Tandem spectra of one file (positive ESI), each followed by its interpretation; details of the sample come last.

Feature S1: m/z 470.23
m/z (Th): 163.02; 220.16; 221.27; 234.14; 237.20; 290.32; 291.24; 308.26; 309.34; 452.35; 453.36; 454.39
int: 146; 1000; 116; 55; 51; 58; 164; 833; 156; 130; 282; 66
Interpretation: Tentative composition C25H32N3O6+. The call may need more than this one scan. Observed at 1101 s. Collision energy 35.

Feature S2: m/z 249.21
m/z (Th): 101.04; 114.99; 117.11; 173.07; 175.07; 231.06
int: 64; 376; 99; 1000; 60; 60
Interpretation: Tentative composition C13H29O4+. The call may need more than this one scan. Observed at 2039 s. Collision energy 35.

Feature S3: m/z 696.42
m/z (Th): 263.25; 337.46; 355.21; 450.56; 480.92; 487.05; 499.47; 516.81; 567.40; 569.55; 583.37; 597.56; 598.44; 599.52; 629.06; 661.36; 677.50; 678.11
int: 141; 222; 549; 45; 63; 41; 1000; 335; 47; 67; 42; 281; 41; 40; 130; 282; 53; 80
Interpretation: Tentative composition C37H59N3NaO8+. The call may need more than this one scan. Observed at 2166 s. Collision energy 35.

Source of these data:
Species named by the depositors: Solanum melongena
Acquired on: LTQ-FT (Thermo Fisher Scientific)
Sample: tissue: flesh of fruit; cultivar: Senryounigou; organism: Solanum melongena
Data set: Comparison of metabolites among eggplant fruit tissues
